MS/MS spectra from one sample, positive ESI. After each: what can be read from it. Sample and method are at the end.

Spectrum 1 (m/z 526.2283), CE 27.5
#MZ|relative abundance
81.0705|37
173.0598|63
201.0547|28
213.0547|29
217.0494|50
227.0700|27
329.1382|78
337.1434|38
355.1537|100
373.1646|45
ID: Unassigned.

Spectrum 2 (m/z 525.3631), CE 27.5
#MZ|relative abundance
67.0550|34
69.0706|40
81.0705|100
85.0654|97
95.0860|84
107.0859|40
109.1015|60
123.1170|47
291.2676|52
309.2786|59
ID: Small ions: 123.1170 C9H15+, 109.1015 C8H13+, 107.0859 C8H11+, 95.0860 C7H11+, 85.0654 C5H9O+.

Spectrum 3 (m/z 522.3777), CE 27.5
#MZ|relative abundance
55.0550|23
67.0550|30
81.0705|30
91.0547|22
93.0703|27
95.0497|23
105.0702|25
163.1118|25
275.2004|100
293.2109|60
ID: Ion C30H52NO6+, likely [M+NH4]+ of C30H48O6; structure open. Estimated probability 0.84.
Peak assignments: 293.2109 C18H29O3+ | 275.2004 C18H27O2+ | 163.1118 C11H15O+ | 105.0702 C8H9+ | 95.0497 C6H7O+ | 93.0703 C7H9+ | 91.0547 C7H7+ | 81.0705 C6H9+ | 67.0550 C5H7+ | 55.0550 C4H7+

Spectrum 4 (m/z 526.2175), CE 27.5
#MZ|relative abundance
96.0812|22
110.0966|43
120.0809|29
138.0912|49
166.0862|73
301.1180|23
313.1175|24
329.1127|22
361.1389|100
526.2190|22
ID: Ion C27H32N3O8+, likely [M+H]+ of C27H31N3O8; structure open. Estimated probability 0.80.
Peak assignments: 526.2190 precursor | 361.1389 C18H21N2O6+ | 329.1127 C17H17N2O5+ | 313.1175 C17H17N2O4+ | 301.1180 C16H17N2O4+ | 166.0862 C9H12NO2+ | 138.0912 C8H12NO+ | 120.0809 C8H10N+ | 110.0966 C7H12N+ | 96.0812 C6H10N+

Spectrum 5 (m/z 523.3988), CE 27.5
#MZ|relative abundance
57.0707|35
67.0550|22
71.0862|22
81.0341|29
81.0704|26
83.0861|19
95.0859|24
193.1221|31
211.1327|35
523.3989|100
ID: Best ion formula, uncertain: C31H55O6+. Estimated probability 0.81.
Peak assignments: 523.3989 precursor | 211.1327 C12H19O3+ | 193.1221 C12H17O2+ | 95.0859 C7H11+ | 83.0861 C6H11+ | 81.0704 C6H9+ | 81.0341 C5H5O+ | 71.0862 C5H11+ | 67.0550 C5H7+ | 57.0707 C4H9+

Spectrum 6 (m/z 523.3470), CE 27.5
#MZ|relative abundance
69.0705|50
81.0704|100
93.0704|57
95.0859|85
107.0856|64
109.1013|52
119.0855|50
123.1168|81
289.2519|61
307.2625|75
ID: Small ions: 123.1168 C9H15+, 119.0855 C9H11+, 109.1013 C8H13+, 107.0856 C8H11+, 95.0859 C7H11+, 93.0704 C7H9+, 81.0704 C6H9+, 69.0705 C5H9+.

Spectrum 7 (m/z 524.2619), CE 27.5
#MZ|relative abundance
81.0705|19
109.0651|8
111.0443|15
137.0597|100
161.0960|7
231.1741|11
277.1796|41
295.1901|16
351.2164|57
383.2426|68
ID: Candidate ion formulas, none certain: C23H43NO10P+, score 0.30. Precursor loses C2H8NO4P to 383.2426. Small ions: 111.0443 C6H7O2+, 109.0651 C7H9O+.

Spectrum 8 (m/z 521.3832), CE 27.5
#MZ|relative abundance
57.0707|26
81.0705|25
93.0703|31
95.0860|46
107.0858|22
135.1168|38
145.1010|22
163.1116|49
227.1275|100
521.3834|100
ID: Best ion formula, uncertain: C31H53O6+. Estimated probability 0.81.
Peak assignments: 521.3834 precursor | 227.1275 C12H19O4+ | 163.1116 C11H15O+ | 145.1010 C11H13+ | 135.1168 C10H15+ | 107.0858 C8H11+ | 95.0860 C7H11+ | 93.0703 C7H9+ | 81.0705 C6H9+ | 57.0707 C4H9+
